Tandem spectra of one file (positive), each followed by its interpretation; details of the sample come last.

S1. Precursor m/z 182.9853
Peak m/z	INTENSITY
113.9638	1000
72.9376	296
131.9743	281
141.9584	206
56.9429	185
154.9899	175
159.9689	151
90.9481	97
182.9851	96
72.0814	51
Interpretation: Likely inorganic or metal-containing ion. Estimated probability 0.80. RT = 392 s

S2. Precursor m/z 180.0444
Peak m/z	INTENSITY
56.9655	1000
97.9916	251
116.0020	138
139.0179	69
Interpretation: Reads as calcium adduct ion (CaC6H10N3O+). Estimated probability 0.59. RT = 394 s

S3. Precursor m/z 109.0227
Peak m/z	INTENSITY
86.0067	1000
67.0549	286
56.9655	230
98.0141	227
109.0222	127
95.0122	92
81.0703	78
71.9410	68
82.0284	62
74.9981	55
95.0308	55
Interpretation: Unknown. RT = 395 s

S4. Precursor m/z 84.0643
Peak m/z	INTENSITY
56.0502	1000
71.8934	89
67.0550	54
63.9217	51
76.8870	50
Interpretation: Unassigned. RT = 397 s

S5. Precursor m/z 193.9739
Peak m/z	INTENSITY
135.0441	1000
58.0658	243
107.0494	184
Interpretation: Unknown. RT = 397 s

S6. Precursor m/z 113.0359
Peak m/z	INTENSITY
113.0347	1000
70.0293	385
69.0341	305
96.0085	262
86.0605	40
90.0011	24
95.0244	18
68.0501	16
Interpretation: [M+H]+ of C4H4N2O2; best candidate, uncertain: Uracil, O=c1cc[nH]c(=O)[nH]1. Estimated probability 0.52. RT = 397 s.
Assigned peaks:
  113.0347 precursor
  96.0085 C4H2NO2+ loss of NH3
  95.0244 C4H3N2O+ loss of H2O
  70.0293 C3H4NO+ loss of HNCO
Candidates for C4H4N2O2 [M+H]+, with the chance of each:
  Uracil, O=c1cc[nH]c(=O)[nH]1 (52%)
  none of these (48%)

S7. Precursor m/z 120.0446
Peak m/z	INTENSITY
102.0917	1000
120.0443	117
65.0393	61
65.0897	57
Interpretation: Best ion formula, uncertain: C7H6NO+. RT = 399 s

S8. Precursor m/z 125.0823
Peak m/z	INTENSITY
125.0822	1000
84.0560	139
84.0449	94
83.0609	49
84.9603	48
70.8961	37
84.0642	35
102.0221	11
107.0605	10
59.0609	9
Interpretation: By mass alone: 84.0560 C3H6N3+, 84.0449 C4H6NO+, 83.0609 C4H7N2+. Commonly read as 84.0449 (glutamate or glutamine fragment), though other structures fit. RT = 399 s

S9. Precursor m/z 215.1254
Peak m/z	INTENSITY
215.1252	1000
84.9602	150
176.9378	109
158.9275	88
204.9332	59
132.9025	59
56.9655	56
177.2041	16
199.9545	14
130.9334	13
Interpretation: Likely inorganic or metal-containing ion. Estimated probability 0.80. RT = 399 s

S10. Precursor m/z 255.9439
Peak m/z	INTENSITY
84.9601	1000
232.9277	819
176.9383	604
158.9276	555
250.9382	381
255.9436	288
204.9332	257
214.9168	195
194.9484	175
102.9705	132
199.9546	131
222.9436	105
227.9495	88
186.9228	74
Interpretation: Likely inorganic or metal-containing ion. Estimated probability 0.80. RT = 399 s

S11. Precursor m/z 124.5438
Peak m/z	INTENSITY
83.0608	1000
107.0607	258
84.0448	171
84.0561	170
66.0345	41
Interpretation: No confident match or formula. RT = 399 s

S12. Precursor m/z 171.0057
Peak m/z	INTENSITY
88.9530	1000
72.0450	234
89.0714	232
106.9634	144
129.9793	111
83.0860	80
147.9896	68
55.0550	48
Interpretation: Unassigned. RT = 400 s

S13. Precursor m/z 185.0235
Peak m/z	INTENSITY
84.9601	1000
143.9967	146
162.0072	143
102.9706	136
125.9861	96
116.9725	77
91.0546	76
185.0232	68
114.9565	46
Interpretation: Reads as calcium adduct ion (CaC5H9N2O3+). Estimated probability 0.93. RT = 400 s

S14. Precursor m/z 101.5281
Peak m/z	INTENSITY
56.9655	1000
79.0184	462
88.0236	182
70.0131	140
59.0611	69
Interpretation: Not annotated. RT = 402 s

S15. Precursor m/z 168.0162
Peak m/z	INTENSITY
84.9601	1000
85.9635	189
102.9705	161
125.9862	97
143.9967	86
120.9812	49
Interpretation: Likely inorganic or metal-containing ion. Estimated probability 0.80. RT = 402 s

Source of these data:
Mass spectrometer: Q Exactive Plus
Study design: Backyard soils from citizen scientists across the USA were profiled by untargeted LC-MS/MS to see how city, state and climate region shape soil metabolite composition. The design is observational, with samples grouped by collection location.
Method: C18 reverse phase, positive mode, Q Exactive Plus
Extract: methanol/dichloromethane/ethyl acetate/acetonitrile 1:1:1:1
State: MO
Material: backyard soil
Setting: city: Blue Springs
Project: Universtiy of Oklahoma USA soils 2019
